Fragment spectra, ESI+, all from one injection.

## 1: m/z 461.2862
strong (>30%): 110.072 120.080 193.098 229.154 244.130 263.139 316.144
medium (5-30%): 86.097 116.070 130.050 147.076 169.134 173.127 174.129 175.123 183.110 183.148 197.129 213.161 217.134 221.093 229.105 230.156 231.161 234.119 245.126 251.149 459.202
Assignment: Low-mass fragments fit 116.070 C5H10NO2+, 86.097 C5H12N+. Retention time: 3.8 min.

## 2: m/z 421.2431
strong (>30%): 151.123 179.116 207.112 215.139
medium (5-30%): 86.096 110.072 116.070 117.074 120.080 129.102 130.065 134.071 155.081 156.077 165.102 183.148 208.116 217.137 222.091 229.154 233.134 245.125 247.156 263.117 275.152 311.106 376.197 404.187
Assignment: Low-mass fragments fit 116.070 C5H10NO2+, 86.096 C5H12N+. Retention time: 4.2 min.

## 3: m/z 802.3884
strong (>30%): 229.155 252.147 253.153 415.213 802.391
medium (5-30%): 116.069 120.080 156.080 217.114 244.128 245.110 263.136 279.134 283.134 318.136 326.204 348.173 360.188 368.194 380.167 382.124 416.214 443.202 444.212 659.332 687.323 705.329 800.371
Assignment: Low-mass fragments fit 116.069 C5H10NO2+. Retention time: 4.7 min.

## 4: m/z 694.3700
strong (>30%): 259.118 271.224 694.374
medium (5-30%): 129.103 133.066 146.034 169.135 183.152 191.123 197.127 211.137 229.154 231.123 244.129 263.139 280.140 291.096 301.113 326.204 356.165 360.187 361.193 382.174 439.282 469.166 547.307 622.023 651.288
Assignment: Unknown. Retention time: 5.0 min.

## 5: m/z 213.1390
strong (>30%): 121.075 [C7H9N2+] 122.083
medium (5-30%): 84.029 84.080 [C5H10N+] 94.064 [C6H8N+] 97.086 98.059 107.066 114.091 123.087 127.082 129.107 131.084 138.127 139.071 153.065 154.072 157.148 169.039 169.077 [C11H9N2+] 170.079 172.084 178.104 183.148 185.070 211.087 211.142 213.139 [C14H17N2+ precursor]
Assignment: C14H17N2+; most likely C14H16N2 as [M+H]+. No structure assigned. Retention time: 5.2 min.

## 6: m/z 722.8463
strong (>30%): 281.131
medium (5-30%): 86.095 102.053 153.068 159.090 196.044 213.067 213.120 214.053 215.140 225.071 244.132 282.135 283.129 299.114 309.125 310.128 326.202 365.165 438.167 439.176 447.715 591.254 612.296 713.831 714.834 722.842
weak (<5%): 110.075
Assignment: Low-mass fragments fit 102.053 C4H8NO2+, 86.095 C5H12N+. Retention time: 5.3 min.

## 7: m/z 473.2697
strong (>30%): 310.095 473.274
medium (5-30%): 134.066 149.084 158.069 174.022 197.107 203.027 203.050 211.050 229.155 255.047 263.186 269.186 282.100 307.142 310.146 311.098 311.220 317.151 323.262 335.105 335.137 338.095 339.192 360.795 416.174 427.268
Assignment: Neutral losses: CH2O2 to 427.268, C6H10O5 to 311.220. Retention time: 5.4 min.

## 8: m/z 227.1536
strong (>30%): 121.077 [C7H9N2+] 227.153 [C15H19N2+ precursor]
medium (5-30%): 117.069 [C9H9+] 119.085 [C9H11+] 120.089 122.080 133.099 139.087 141.069 [C11H9+] 142.077 143.096 157.099 167.088 170.096 [C12H12N+] 172.111 [C12H14N+] 175.038 177.071 182.096 [C13H12N+] 184.110 186.126 195.106 197.107 [C13H13N2+] 198.110 198.121 210.115 210.134 211.122 [C14H15N2+] 212.130
Assignment: C15H19N2+; most likely C15H18N2 as [M+H]+. No structure assigned. Retention time: 5.7 min.

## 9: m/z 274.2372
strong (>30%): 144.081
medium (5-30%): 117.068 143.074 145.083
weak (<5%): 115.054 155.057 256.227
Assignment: Candidate ion formulas, none certain: C15H32NO3+ 0.85. The first would be C15H31NO3 as [M+H]+. Retention time: 5.7 min.

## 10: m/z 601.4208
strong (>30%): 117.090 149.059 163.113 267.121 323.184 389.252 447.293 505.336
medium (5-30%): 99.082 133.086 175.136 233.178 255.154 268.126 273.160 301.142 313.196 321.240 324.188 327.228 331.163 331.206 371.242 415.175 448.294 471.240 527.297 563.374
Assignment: Low-mass fragments fit 99.082 C6H11O+. Retention time: 8.2 min.

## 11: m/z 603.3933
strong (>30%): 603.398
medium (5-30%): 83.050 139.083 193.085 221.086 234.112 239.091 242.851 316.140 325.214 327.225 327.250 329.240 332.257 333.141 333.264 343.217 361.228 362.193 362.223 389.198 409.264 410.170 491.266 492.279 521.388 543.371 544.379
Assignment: Neutral losses: C2H4O2 to 543.371. Retention time: 8.5 min.

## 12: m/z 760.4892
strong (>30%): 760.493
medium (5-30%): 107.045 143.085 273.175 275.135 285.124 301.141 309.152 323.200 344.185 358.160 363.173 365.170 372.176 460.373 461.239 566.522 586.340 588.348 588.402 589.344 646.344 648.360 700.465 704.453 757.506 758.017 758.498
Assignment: Neutral losses: C2H4O2 to 700.465. Retention time: 9.3 min.

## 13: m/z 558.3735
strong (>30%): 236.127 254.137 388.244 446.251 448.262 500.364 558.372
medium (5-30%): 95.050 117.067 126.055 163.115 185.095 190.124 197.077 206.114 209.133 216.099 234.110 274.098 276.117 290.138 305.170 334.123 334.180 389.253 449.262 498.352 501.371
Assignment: Neutral losses: C2H4O2 to 498.352. Retention time: 9.3 min.

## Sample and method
Source given for the study: environmental samples
Acquired on: maXis
Preparation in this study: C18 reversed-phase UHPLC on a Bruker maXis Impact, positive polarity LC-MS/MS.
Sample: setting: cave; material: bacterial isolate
Project: Cave Bacteria Metabolic Profiling
